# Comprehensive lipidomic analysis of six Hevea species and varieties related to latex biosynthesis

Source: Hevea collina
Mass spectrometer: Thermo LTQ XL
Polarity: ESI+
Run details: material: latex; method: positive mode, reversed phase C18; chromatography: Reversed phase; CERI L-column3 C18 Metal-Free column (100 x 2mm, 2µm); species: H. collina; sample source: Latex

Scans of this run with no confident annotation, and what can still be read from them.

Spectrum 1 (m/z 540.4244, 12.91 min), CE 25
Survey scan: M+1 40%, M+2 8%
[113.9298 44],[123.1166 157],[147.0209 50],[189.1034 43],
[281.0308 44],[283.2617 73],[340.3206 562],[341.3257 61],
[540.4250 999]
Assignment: Composition C31H58NO6+; not identified further.

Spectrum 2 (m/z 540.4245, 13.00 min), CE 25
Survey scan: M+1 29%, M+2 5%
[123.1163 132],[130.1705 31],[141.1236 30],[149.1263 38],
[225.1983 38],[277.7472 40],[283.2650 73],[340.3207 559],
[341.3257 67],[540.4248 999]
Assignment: Composition C31H58NO6+; not identified further.

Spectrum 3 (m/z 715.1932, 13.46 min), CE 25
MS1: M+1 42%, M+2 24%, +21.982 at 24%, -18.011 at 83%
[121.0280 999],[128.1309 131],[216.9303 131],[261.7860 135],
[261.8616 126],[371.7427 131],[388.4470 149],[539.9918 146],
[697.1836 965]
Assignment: Ranked ion formulas (unconfirmed): C45H31O9+ 0.09.

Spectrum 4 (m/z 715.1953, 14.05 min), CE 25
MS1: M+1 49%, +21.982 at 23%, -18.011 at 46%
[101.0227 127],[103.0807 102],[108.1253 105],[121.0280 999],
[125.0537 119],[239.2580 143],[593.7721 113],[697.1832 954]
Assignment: Losses from the precursor: H2O to 697.1832. Ranked ion formulas (unconfirmed): C31H37F2N2O13S+ 0.78; C33H35N2O16+ 0.20. Top candidate: [M+H]+ of C31H36F2N2O13S. Under C31H37F2N2O13S+: fragment formulas: 697.1832 C31H35F2N2O12S+, 125.0537 C3H10FN2S+, 101.0227 C4H5O3+.

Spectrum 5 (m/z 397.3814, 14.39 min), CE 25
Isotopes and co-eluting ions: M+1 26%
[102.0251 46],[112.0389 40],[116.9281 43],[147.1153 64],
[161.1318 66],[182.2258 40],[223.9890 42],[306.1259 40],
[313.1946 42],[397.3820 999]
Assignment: Composition C29H49+; not identified further. A better scan would help confirm this.

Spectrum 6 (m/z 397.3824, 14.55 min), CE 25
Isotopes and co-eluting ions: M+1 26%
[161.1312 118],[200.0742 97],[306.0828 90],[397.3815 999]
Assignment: Composition C29H49+; not identified further. A better scan would help confirm this.

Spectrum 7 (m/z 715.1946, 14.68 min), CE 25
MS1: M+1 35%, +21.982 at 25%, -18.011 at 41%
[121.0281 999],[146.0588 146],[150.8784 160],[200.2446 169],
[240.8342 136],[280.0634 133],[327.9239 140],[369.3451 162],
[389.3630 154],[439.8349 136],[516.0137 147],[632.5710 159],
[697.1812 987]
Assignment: Losses from the precursor: H2O to 697.1812.

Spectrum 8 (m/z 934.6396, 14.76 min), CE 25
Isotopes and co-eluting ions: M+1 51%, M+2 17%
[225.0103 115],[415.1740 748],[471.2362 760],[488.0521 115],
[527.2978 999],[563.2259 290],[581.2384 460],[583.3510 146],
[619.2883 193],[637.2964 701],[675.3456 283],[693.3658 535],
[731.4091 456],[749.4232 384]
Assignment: Tentatively CC(C)(C)c1cc(CCC(=O)OCC(CO)(COC(=O)CCc2cc(C(C)(C)C)c(O)c(C(C)(C)C)c2)COC(=O)CCc2cc(C(C)(C)C)c(O)c(C(C)(C)C)c2)cc(C(C)(C)C)c1O (C56H84O10, [M+NH4]+).
Candidates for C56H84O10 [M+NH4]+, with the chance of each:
  CC(C)(C)c1cc(CCC(=O)OCC(CO)(COC(=O)CCc2cc(C(C)(C)C)c(O)c(C(C)(C)C)c2)COC(=O)CCc2cc(C(C)(C)C)c(O)c(C(C)(C)C)c2)cc(C(C)(C)C)c1O (0.66)
  something else (0.34)
Peak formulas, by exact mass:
  415.1740: C23H27O7+
  471.2362: C27H35O7+
  527.2978: C31H43O7+
  637.2964: C36H45O10+
  749.4232: C44H61O10+

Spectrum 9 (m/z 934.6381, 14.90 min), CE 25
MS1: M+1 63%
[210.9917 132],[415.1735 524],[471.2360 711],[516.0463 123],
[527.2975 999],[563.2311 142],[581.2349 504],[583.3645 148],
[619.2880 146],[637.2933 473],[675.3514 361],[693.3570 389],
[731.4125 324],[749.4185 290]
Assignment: Tentatively CC(C)(C)c1cc(CCC(=O)OCC(CO)(COC(=O)CCc2cc(C(C)(C)C)c(O)c(C(C)(C)C)c2)COC(=O)CCc2cc(C(C)(C)C)c(O)c(C(C)(C)C)c2)cc(C(C)(C)C)c1O (C56H84O10, [M+NH4]+).

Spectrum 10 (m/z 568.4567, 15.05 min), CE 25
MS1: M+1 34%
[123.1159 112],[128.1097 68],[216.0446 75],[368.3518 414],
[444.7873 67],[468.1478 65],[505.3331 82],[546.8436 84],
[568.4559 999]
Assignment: Ion formula probably C33H62NO6+.

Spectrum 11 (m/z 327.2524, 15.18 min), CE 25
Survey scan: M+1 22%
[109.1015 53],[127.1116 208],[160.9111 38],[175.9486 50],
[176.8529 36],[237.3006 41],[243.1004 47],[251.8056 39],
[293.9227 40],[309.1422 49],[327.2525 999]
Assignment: Composition C19H35O4+; not identified further.

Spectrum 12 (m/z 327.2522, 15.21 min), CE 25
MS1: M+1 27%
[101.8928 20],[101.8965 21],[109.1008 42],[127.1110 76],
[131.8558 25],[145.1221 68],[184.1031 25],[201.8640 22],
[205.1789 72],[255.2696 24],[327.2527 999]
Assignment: Composition C19H35O4+; not identified further. A better scan would help confirm this.
Peak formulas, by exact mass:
  109.1008: C8H13+
  127.1110: C8H15O+
  145.1221: C8H17O2+
  205.1789: C11H25O3+
  327.2527: precursor

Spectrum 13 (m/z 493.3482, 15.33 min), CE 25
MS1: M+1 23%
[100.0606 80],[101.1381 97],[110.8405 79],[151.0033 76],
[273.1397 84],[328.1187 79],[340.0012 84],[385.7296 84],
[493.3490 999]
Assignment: Ion formula probably C27H50NaO6+. A better scan would help confirm this.

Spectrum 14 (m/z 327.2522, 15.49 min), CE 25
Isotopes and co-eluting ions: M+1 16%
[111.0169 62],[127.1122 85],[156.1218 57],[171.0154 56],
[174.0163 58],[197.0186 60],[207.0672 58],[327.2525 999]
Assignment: Ion formula probably C19H35O4+. A better scan would help confirm this.

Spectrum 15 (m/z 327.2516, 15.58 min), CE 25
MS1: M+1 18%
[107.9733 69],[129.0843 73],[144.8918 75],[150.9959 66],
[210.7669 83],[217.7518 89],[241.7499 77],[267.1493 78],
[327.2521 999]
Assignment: Ion formula probably C19H35O4+. A better scan would help confirm this.

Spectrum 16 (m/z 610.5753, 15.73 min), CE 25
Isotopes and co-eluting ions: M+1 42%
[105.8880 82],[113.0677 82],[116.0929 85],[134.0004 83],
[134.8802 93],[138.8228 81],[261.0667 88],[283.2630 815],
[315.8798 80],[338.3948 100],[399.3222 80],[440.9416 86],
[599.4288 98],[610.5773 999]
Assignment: Ion formula probably C38H76NO4+.

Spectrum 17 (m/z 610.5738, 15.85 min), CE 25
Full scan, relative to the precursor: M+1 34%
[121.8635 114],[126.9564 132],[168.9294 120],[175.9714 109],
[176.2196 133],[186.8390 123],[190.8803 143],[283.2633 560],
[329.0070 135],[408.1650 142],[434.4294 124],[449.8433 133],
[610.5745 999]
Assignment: Ion formula probably C38H76NO4+. A better scan would help confirm this.

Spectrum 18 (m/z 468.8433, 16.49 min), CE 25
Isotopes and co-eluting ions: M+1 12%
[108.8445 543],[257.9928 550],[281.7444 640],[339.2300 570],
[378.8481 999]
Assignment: Reads as inorganic or metal-containing ion.

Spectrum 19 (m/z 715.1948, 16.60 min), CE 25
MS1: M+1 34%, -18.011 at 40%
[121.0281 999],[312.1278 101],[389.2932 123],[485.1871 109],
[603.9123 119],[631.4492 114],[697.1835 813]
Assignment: Losses from the precursor: H2O to 697.1835. Ranked ion formulas (unconfirmed): C31H37F2N2O13S+ 0.89. Top candidate: [M+H]+ of C31H36F2N2O13S. Under C31H37F2N2O13S+: fragment formulas: 697.1835 C31H35F2N2O12S+, 389.2932 C27H37N2+, 312.1278 C11H22NO9+.

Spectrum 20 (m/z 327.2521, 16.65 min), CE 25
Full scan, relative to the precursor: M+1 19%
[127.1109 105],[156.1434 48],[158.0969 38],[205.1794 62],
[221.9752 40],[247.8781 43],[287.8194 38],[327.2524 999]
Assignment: Ion formula probably C19H35O4+.

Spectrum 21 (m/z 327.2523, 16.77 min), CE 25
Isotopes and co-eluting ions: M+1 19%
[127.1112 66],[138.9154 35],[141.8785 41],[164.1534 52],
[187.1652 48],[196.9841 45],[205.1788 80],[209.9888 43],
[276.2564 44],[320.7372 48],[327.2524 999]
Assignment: Ion formula probably C19H35O4+.

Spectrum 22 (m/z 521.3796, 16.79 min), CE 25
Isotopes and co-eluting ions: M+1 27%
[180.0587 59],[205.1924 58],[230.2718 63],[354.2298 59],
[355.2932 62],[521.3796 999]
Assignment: Ion formula probably C29H54NaO6+. A better scan would help confirm this.

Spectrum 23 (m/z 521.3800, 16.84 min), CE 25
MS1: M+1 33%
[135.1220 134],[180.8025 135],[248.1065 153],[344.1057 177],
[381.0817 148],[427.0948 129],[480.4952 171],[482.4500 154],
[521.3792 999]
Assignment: Ion formula probably C29H54NaO6+. A better scan would help confirm this.

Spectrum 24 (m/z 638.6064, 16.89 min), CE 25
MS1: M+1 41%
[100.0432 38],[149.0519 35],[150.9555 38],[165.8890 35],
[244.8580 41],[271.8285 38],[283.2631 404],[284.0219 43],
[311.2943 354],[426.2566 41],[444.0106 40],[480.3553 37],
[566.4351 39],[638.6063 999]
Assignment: Ion formula probably C40H80NO4+.

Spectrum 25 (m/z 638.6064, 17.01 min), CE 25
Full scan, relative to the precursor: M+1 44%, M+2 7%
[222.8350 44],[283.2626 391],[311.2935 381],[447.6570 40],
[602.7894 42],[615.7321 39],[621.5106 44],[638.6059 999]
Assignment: Ion formula probably C40H80NO4+.
Peak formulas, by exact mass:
  283.2626: C18H35O2+
  311.2935: C20H39O2+
  638.6059: precursor

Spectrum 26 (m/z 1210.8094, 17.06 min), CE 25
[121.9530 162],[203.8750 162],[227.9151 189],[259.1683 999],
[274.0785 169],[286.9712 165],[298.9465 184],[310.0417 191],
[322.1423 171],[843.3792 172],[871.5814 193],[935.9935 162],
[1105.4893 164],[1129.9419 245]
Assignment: Ion formula probably C61H109N11NaO12+. A better scan would help confirm this.
Candidates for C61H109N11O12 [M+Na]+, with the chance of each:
  Cyclosporin B, CC=CCC(C)C(O)C1C(=O)NC(C)C(=O)N(C)CC(=O)N(C)C(CC(C)C)C(=O)NC(C(C)C)C(=O)N(C)C(CC(C)C)C(=O)NC(C)C(=O)NC(C)C(=O)N(C)C(CC(C)C)C(=O)N(C)C(CC(C)C)C(=O)N(C)C(C(C)C)C(=O)N1C (0.14)
  Cyclosporin E, CC=CCC(C)C(O)C1C(=O)NC(CC)C(=O)N(C)CC(=O)N(C)C(CC(C)C)C(=O)NC(C(C)C)C(=O)N(C)C(CC(C)C)C(=O)NC(C)C(=O)NC(C)C(=O)N(C)C(CC(C)C)C(=O)N(C)C(CC(C)C)C(=O)NC(C(C)C)C(=O)N1C (0.05)
  cyclosporin A metabolite M21, CC=CCC(C)C(O)C1C(=O)NC(CC)C(=O)N(C)CC(=O)NC(CC(C)C)C(=O)NC(C(C)C)C(=O)N(C)C(CC(C)C)C(=O)NC(C)C(=O)NC(C)C(=O)N(C)C(CC(C)C)C(=O)N(C)C(CC(C)C)C(=O)N(C)C(C(C)C)C(=O)N1C (0.03)
  something else (0.78)
Peak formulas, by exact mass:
  259.1683: C17H23O2+

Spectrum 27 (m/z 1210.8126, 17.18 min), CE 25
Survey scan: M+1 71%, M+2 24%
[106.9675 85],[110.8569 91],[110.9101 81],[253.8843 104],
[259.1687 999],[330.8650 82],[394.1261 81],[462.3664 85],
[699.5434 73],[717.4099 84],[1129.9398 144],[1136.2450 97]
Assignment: Ion formula probably C61H109N11NaO12+.
Candidates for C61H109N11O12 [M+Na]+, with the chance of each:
  Cyclosporin B, CC=CCC(C)C(O)C1C(=O)NC(C)C(=O)N(C)CC(=O)N(C)C(CC(C)C)C(=O)NC(C(C)C)C(=O)N(C)C(CC(C)C)C(=O)NC(C)C(=O)NC(C)C(=O)N(C)C(CC(C)C)C(=O)N(C)C(CC(C)C)C(=O)N(C)C(C(C)C)C(=O)N1C (0.11)
  Cyclosporin E, CC=CCC(C)C(O)C1C(=O)NC(CC)C(=O)N(C)CC(=O)N(C)C(CC(C)C)C(=O)NC(C(C)C)C(=O)N(C)C(CC(C)C)C(=O)NC(C)C(=O)NC(C)C(=O)N(C)C(CC(C)C)C(=O)N(C)C(CC(C)C)C(=O)NC(C(C)C)C(=O)N1C (0.06)
  cyclosporin A metabolite M21, CC=CCC(C)C(O)C1C(=O)NC(CC)C(=O)N(C)CC(=O)NC(CC(C)C)C(=O)NC(C(C)C)C(=O)N(C)C(CC(C)C)C(=O)NC(C)C(=O)NC(C)C(=O)N(C)C(CC(C)C)C(=O)N(C)C(CC(C)C)C(=O)N(C)C(C(C)C)C(=O)N1C (0.04)
  something else (0.79)
Peak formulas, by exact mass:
  259.1687: C17H23O2+
  462.3664: C27H48N3O3+

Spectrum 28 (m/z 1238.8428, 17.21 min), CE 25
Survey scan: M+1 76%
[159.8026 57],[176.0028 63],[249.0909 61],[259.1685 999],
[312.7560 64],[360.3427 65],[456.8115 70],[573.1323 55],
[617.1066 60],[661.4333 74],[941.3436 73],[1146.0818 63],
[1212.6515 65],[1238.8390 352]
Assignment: Ion formula probably C63H113N11NaO12+. Class: Peptidomimetics.
Candidates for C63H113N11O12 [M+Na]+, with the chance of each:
  Alisporivir, CC=CCC(C)C(O)C1C(=O)NC(CC)C(=O)N(C)C(C)C(=O)N(CC)C(C(C)C)C(=O)NC(C(C)C)C(=O)N(C)C(CC(C)C)C(=O)NC(C)C(=O)NC(C)C(=O)N(C)C(CC(C)C)C(=O)N(C)C(CC(C)C)C(=O)N(C)C(C(C)C)C(=O)N1C (0.30)
  CC=CCC(C)C(O)C1C(=O)NC(CC)C(=O)N(C)C(C)C(=O)N(C)C(CC(C)C)C(=O)NC(C(C)C)C(=O)N(C)C(CC(C)C)C(=O)NC(C)C(=O)NC(C)C(=O)N(C)C(CC(C)C)C(=O)N(C)C(CC(C)C)C(=O)N(C)C(C(C)C)C(=O)N1C (0.04)
  something else (0.66)
Peak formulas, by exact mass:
  176.0028: CH6NO9+
  259.1685: C17H23O2+
  360.3427: C17H42N7O+
  1238.8390: precursor

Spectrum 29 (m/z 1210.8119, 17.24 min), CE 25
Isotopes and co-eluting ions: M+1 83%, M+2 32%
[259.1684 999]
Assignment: Ion formula probably C61H109N11NaO12+. A better scan would help confirm this.
Candidates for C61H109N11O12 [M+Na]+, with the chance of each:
  Cyclosporin B, CC=CCC(C)C(O)C1C(=O)NC(C)C(=O)N(C)CC(=O)N(C)C(CC(C)C)C(=O)NC(C(C)C)C(=O)N(C)C(CC(C)C)C(=O)NC(C)C(=O)NC(C)C(=O)N(C)C(CC(C)C)C(=O)N(C)C(CC(C)C)C(=O)N(C)C(C(C)C)C(=O)N1C (0.14)
  Cyclosporin E, CC=CCC(C)C(O)C1C(=O)NC(CC)C(=O)N(C)CC(=O)N(C)C(CC(C)C)C(=O)NC(C(C)C)C(=O)N(C)C(CC(C)C)C(=O)NC(C)C(=O)NC(C)C(=O)N(C)C(CC(C)C)C(=O)N(C)C(CC(C)C)C(=O)NC(C(C)C)C(=O)N1C (0.05)
  cyclosporin A metabolite M21, CC=CCC(C)C(O)C1C(=O)NC(CC)C(=O)N(C)CC(=O)NC(CC(C)C)C(=O)NC(C(C)C)C(=O)N(C)C(CC(C)C)C(=O)NC(C)C(=O)NC(C)C(=O)N(C)C(CC(C)C)C(=O)N(C)C(CC(C)C)C(=O)N(C)C(C(C)C)C(=O)N1C (0.03)
  something else (0.78)
Peak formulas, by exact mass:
  259.1684: C17H23O2+
